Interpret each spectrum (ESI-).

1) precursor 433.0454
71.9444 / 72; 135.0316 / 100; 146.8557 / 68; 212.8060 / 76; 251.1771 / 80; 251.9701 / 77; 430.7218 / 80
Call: Likely inorganic or metal-containing ion. Eluted at 1.9 min. CE 40.

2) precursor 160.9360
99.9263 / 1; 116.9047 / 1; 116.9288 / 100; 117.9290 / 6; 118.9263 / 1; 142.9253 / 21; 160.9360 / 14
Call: Likely inorganic or metal-containing ion. Eluted at 1.9 min. CE 40.

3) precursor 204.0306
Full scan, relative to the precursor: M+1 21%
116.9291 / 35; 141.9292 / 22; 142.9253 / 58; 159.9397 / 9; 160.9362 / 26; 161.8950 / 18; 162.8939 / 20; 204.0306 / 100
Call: Likely inorganic or metal-containing ion. Eluted at 2.0 min. CE 40.

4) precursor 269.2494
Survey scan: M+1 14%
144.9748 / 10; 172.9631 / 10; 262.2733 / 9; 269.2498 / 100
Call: Composition C17H33O2-; not identified further. Eluted at 2.0 min. CE 40.

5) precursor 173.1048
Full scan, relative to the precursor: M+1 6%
71.0141 / 1; 71.9445 / 1; 83.0507 / 1; 88.0409 / 2; 111.0816 / 8; 131.0514 / 1; 131.0830 / 100 C5H11N2O2- (CH2N2 lost); 131.1105 / 1;
132.0868 / 2; 134.0235 / 2; 154.9483 / 9; 156.0792 / 3; 173.1045 / 5 C6H13N4O2- (precursor)
Call: Ion C6H13N4O2-, likely [M-H]- of C6H14N4O2; structure open. Class: Carboxylic acids and derivatives. This scan alone may not settle the call. Eluted at 2.0 min. CE 40.
Structure candidates for C6H14N4O2 [M-H]-, most likely first: Arginine, NC(N)=NCCCC(N)C(=O)O: 0.40; 3-amino-5-(diaminomethylideneamino)pentanoic acid, N=C(N)NCCC(N)CC(=O)O: 0.04; 2-amino-4-[carbamimidoyl(methyl)amino]butanoic acid, CN(CCC(N)C(=O)O)C(=N)N: 0.03; something else: 0.53

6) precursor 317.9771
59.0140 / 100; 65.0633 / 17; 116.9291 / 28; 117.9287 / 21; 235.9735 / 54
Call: Likely inorganic or metal-containing ion. Eluted at 2.0 min. CE 40.

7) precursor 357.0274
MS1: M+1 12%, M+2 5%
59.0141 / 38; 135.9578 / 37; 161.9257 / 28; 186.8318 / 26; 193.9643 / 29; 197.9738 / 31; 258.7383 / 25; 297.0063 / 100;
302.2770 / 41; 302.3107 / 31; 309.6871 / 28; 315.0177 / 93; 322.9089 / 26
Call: Precursor loses C2H2O to 315.0177, C2H4O2 to 297.0063. Eluted at 2.0 min. CE 40.

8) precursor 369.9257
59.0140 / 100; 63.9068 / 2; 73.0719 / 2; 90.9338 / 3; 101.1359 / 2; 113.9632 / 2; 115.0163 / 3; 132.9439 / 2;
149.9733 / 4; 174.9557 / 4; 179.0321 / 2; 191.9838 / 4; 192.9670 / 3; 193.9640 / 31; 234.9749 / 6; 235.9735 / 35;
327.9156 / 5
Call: Likely inorganic or metal-containing ion. Eluted at 2.0 min. CE 40.

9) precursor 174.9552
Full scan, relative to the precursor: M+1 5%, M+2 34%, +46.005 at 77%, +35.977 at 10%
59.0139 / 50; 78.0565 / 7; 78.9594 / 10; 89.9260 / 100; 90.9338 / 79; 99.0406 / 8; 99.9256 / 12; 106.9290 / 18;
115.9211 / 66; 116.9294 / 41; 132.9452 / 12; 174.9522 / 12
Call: Likely inorganic or metal-containing ion. Eluted at 2.0 min. CE 40.

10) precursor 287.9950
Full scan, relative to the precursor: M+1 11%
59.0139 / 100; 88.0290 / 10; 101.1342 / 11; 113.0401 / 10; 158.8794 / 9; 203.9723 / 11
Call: No annotation. Eluted at 2.0 min. CE 40.

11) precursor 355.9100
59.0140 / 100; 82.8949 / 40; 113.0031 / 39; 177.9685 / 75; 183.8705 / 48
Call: Likely inorganic or metal-containing ion. This scan alone may not settle the call. Eluted at 2.1 min. CE 40.

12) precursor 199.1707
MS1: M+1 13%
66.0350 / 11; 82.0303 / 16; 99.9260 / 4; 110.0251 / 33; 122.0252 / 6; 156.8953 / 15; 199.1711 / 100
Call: Composition C12H23O2-; not identified further. Eluted at 2.1 min. CE 40.

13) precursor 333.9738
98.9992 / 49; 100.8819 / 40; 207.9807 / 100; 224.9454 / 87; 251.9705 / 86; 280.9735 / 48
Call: Likely inorganic or metal-containing ion. This scan alone may not settle the call. Eluted at 2.1 min. CE 40.

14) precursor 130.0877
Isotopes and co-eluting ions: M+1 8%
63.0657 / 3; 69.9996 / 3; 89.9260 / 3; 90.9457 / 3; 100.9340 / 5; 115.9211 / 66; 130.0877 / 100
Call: Composition C6H12NO2-; not identified further. Eluted at 2.1 min. CE 40.

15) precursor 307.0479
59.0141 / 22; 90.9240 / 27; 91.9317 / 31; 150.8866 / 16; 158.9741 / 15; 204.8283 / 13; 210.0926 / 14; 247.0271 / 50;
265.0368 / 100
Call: Ion formula probably C14H11O8-. Eluted at 2.1 min. CE 40.

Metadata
Species: Mus musculus
Instrument: Thermo Q Exactive HF hybrid Orbitrap
Genotype: FMR1 knockout
Material: anterior cingulate cortex
Sample: chromatography: Reversed phase; Thermo Hypersil GOLD aQ (100 x 2.1mm,1.9um); treatment: KO; sample source: Anterior Cingulate Cortex
Data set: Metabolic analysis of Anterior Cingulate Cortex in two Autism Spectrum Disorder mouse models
